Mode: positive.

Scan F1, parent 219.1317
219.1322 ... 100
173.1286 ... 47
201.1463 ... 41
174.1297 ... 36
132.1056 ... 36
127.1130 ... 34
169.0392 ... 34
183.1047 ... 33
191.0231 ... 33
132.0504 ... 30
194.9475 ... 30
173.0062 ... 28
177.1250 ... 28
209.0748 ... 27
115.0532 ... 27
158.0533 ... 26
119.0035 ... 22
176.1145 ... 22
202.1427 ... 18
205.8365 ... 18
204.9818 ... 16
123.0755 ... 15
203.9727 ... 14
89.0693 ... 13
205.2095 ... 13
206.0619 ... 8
Best ion formula, uncertain: C9H19N2O4+. This scan alone may not settle the call. Much of the strong signal is not assigned to this ion. Elutes at 49 s.

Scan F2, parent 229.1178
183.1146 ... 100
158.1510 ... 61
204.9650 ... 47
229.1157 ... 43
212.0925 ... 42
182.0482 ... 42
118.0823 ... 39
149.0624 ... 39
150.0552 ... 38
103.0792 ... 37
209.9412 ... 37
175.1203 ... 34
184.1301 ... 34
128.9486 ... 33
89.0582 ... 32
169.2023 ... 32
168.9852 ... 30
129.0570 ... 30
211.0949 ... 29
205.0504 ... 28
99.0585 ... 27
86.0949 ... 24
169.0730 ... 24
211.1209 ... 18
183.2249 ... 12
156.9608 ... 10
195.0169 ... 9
The ion is C10H17N2O4+. This scan alone may not settle the call. Much of the strong signal is not assigned to this ion. Elutes at 58 s.

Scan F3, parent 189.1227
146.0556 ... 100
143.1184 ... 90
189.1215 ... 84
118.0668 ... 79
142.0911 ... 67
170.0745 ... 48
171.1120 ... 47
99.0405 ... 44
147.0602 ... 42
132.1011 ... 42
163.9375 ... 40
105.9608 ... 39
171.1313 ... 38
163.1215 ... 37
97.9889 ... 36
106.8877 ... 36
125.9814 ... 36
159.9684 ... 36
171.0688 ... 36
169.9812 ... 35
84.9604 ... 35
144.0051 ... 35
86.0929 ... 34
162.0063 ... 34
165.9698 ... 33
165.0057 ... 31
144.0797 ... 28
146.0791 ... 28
Likely formula C8H16N2O3 ([M+H]+, ion C8H17N2O3+). Much of the strong signal is not assigned to this ion. Elutes at 60 s.

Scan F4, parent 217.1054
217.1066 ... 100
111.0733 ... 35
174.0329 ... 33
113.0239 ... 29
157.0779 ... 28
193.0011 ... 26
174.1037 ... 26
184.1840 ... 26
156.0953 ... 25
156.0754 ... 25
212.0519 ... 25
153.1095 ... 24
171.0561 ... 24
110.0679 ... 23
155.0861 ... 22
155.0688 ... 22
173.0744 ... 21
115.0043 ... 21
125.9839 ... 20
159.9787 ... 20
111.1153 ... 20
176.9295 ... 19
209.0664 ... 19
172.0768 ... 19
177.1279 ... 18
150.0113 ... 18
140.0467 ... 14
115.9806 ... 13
Fragments with one fitting formula: 155.0861 C12H11+. Elutes at 67 s.

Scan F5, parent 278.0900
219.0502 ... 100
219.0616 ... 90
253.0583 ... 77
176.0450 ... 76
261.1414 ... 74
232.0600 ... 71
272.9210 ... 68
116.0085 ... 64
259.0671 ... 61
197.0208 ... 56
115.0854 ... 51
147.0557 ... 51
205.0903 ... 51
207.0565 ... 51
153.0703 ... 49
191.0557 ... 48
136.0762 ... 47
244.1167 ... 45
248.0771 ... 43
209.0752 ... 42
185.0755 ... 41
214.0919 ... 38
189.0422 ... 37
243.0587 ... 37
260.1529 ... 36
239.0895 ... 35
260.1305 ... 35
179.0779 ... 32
Fragments with one fitting formula: 136.0762 C8H10NO+, 115.0854 C5H11N2O+. Elutes at 70 s.

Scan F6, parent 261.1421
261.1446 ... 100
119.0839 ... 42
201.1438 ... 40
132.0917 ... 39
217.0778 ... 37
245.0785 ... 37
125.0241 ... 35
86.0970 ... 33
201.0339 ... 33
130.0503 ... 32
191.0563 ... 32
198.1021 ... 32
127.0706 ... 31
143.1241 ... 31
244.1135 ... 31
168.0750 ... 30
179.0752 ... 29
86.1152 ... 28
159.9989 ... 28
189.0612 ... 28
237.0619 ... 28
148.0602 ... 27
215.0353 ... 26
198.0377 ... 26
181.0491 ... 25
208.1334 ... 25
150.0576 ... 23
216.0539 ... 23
Fragments with one fitting formula: 86.0970 C5H12N+. Elutes at 80 s.

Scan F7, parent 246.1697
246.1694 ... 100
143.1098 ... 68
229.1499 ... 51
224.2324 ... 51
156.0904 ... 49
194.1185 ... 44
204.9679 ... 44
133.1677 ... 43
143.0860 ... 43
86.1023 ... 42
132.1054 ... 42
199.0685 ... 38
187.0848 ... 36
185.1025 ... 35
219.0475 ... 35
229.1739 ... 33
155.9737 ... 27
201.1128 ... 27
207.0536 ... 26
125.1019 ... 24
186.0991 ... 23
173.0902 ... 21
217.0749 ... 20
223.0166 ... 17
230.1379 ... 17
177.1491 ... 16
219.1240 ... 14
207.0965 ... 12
Neutral losses: C2H7N to 201.1128. Elutes at 82 s.

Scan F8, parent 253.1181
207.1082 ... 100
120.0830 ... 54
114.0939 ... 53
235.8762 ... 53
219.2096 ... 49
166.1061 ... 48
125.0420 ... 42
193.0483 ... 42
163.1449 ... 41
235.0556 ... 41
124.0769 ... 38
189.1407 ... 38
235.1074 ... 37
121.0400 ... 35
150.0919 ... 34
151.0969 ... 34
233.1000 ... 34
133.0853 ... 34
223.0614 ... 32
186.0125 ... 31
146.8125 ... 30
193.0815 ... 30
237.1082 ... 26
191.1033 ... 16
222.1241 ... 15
Neutral losses: H2O to 235.1074, C5H7NO3 to 124.0769. Fragments with one fitting formula: 150.0919 C9H12NO+. Elutes at 85 s.

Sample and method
Species: Homo sapiens
Mass spectrometer: maXis
Preparation in this study: Moist swabs (50% ethanol) extracted in ethanol-water 1:1; reverse phase C18 LC, positive electrospray on a maXis Impact HD QTOF; amitriptyline as internal standard.
Sample metadata: clinical group: healthy; method: C18 reverse phase, ESI positive, maXis Impact HD; extract: ethanol-water (1:1); material: skin swab, pinky finger
Study: Forensic study, swabs of hands and objects, 80 volunteers.
Tags: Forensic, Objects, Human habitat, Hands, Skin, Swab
